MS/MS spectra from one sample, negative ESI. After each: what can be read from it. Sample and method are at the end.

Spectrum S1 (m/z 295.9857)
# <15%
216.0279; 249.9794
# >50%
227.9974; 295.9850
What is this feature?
Formula candidates: C12H7FNO3S2-, score 0.48. Energy setting: 10.

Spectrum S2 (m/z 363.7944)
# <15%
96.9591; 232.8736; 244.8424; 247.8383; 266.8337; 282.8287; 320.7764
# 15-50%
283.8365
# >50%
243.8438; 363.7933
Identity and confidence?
Reads as inorganic or metal-containing ion. Energy setting: 20.

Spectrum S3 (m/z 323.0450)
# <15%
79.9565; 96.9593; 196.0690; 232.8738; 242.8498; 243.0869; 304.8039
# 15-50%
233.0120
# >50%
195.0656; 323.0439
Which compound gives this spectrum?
Formula candidates: C11H15O9S-, score 0.28; C12H11N4O5S-, score 0.08. Energy setting: 20.

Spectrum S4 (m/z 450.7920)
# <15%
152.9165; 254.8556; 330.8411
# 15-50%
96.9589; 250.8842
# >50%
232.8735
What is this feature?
Reads as inorganic or metal-containing ion. Energy setting: 50.

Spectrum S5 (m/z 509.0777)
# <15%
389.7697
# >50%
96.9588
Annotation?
Reads as inorganic or metal-containing ion. Energy setting: 20.

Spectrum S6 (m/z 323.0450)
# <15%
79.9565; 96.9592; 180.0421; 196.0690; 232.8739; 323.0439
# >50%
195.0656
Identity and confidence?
Formula candidates: C11H15O9S-, score 0.35; C12H11N4O5S-, score 0.10. Energy setting: 30.

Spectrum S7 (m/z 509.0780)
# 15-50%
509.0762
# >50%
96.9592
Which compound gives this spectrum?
Reads as inorganic or metal-containing ion. This scan alone may not settle the call. Energy setting: 10.

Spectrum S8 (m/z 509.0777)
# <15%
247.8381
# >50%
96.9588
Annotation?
Reads as inorganic or metal-containing ion. This scan alone may not settle the call. Energy setting: 50.

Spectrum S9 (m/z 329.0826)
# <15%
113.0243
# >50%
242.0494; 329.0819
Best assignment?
Tentative composition C13H17N2O6S-. Energy setting: 15.
Peak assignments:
113.0243 = C5H5O3-
242.0494 = C10H12NO4S-
329.0819 = C13H17N2O6S- precursor

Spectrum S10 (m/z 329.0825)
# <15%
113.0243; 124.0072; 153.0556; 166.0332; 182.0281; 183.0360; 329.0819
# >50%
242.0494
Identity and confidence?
Tentative composition C13H17N2O6S-. Energy setting: 25.
Peak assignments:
113.0243 = C5H5O3-
124.0072 = C2H6NO3S-
166.0332 = C8H8NOS-
242.0494 = C10H12NO4S-
329.0819 = C13H17N2O6S- precursor

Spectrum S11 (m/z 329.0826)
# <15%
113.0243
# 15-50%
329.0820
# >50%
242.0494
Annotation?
Tentative composition C13H17N2O6S-. Energy setting: 20.
Peak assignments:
113.0243 = C5H5O3-
242.0494 = C10H12NO4S-
329.0820 = C13H17N2O6S- precursor

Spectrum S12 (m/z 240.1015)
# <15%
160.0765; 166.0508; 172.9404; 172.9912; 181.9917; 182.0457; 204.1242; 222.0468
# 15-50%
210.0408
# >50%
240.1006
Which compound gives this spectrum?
Ion formula C9H19ClNO4-; adduct and structure open. Another ion of the same compound would help confirm this. Energy setting: 10.

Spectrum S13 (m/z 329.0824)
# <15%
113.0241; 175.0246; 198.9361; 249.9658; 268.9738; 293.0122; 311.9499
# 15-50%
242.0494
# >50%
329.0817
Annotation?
Tentative composition C13H17N2O6S-. Energy setting: 10.
Peak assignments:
113.0241 = C5H5O3-
175.0246 = C6H7O6-
242.0494 = C10H12NO4S-
329.0817 = C13H17N2O6S- precursor

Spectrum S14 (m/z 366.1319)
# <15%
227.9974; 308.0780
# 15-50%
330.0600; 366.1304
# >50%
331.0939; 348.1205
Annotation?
Tentatively Asp-Ala-Tyr, CC(NC(=O)C(N)CC(=O)O)C(=O)NC(Cc1ccc(O)cc1)C(=O)O or a related isomer (C16H21N3O7, [M-H]-). Energy setting: 15.
Peak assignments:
308.0780 = C14H14NO7-
331.0939 = C16H15N2O6-
348.1205 = C16H18N3O6-
366.1304 = C16H20N3O7- precursor
Structure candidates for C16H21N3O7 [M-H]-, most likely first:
Asp-Ala-Tyr, CC(NC(=O)C(N)CC(=O)O)C(=O)NC(Cc1ccc(O)cc1)C(=O)O, p=39%
other, p=61%

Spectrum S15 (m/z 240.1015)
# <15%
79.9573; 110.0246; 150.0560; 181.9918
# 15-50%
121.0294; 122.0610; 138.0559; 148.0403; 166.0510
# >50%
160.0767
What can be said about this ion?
Ion formula C9H19ClNO4-; adduct and structure open. Another ion of the same compound would help confirm this. Some main peaks are unassigned, so the spectrum may be mixed. Energy setting: 30.

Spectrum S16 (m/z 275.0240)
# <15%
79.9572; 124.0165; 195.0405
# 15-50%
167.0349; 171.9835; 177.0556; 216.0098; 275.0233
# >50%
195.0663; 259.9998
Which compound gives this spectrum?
Precursor loses SO3 to 195.0663. Formula candidates: C10H11O7S-, score 0.85; C11H7N4O3S-, score 0.09. If right, neutral C10H12O7S, [M-H]-. Assuming C10H11O7S-: fragment formulas: 195.0663 C10H11O4-, 177.0556 C10H9O3-, 167.0349 C8H7O4-. Energy setting: 30.

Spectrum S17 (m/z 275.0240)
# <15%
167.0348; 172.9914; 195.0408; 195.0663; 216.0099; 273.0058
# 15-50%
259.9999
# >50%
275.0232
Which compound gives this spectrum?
Precursor loses SO3 to 195.0663. Formula candidates: C10H11O7S-, score 0.69. If right, neutral C10H12O7S, [M-H]-. Assuming C10H11O7S-: assigned ions: 195.0663 C10H11O4-, 172.9914 C6H5O4S-, 167.0348 C8H7O4-. Energy setting: 15.

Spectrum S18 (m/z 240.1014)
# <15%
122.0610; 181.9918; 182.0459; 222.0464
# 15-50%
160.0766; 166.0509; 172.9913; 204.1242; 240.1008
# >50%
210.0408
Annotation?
Ion formula C9H19ClNO4-; adduct and structure open. Another ion of the same compound would help confirm this. Some main peaks are unassigned, so the spectrum may be mixed. Energy setting: 15.

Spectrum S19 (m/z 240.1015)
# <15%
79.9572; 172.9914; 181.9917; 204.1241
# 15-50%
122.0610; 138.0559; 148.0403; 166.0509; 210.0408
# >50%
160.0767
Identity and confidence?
Ion formula C9H19ClNO4-; adduct and structure open. Another ion of the same compound would help confirm this. Some main peaks are unassigned, so the spectrum may be mixed. Energy setting: 25.

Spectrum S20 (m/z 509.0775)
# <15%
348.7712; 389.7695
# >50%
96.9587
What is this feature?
Reads as inorganic or metal-containing ion. Energy setting: 30.

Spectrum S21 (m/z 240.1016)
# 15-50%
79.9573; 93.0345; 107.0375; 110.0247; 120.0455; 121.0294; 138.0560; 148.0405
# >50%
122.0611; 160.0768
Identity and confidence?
Ion formula C9H19ClNO4-; adduct and structure open. Another ion of the same compound would help confirm this. Some main peaks are unassigned, so the spectrum may be mixed. Energy setting: 40.

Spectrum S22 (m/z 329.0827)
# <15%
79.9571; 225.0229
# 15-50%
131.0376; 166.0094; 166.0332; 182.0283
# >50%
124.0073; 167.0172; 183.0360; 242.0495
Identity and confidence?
Formula candidates: C13H17N2O6S-, score 0.24. Energy setting: 40.

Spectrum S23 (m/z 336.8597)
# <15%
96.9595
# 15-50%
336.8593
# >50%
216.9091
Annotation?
Reads as inorganic or metal-containing ion. Energy setting: 10.

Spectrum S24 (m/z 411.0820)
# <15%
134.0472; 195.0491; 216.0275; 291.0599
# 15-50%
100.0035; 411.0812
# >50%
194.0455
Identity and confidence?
Tentative composition C18H16N2NaO8-. Another ion of the same compound would help confirm this. Energy setting: 20.
Peak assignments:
100.0035 = C3H2NO3-
194.0455 = C9H8NO4-
216.0275 = C9H7NNaO4-
411.0812 = C18H16N2NaO8- precursor

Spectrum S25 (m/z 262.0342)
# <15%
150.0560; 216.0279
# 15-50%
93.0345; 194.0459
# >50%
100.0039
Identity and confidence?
Precursor loses CH2O2 to 216.0279. Formula candidates: C12H8NO6-, score 0.56. Assuming C12H8NO6-: fragment formulas: 100.0039 C3H2NO3-, 93.0345 C6H5O-. Energy setting: 25.

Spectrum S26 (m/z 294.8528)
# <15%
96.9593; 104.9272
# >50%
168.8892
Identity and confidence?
Reads as inorganic or metal-containing ion. Energy setting: 50.

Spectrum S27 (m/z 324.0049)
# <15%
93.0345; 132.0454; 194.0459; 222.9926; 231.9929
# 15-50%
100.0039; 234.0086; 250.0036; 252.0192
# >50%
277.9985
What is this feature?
Precursor loses CH2O2 to 277.9985, C2H2O3 to 250.0036. Fragments with one fitting formula: 100.0039 C3H2NO3-. Formula candidates: C9H12NO8P2-, score 0.35; C11H12Cl2NO6-, score 0.13. Energy setting: 30.

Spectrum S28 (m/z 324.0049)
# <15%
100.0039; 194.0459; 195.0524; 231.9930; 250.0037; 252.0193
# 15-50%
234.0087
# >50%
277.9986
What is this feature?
Precursor loses CH2O2 to 277.9986. Fragments with one fitting formula: 100.0039 C3H2NO3-. Formula candidates: C11H12Cl2NO6-, score 0.16. Energy setting: 25.

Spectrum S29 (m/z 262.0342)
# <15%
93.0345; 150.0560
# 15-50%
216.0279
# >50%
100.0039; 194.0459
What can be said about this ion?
Precursor loses CH2O2 to 216.0279. Fragments with one fitting formula: 100.0039 C3H2NO3-. Formula candidates: C12H8NO6-, score 0.48. Energy setting: 20.

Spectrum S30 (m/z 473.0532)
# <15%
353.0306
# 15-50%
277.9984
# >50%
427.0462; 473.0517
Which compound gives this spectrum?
Precursor loses CH2O2 to 427.0462. Formula candidates: C17H17N2O12S-, score 0.22. Energy setting: 15.

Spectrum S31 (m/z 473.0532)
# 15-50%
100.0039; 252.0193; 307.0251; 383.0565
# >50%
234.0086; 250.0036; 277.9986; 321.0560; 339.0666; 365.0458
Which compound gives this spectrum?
Fragments with one fitting formula: 100.0039 C3H2NO3-. Formula candidates: C13H17N2O17-, score 0.37; C17H17N2O12S-, score 0.09. Energy setting: 40.

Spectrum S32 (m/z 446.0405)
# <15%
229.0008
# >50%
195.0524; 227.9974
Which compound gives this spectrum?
Formula candidates: C11H18N3O12P2-, score 0.10. Energy setting: 25.

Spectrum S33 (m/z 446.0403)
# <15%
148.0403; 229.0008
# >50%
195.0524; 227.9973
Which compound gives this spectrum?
Formula candidates: C16H16NO12S-, score 0.24. Energy setting: 30.

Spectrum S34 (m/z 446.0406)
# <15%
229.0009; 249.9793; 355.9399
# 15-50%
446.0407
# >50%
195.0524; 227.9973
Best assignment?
Formula candidates: C16H16NO12S-, score 0.28. Energy setting: 15.

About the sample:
Species named by the depositors: Homo sapiens
Study: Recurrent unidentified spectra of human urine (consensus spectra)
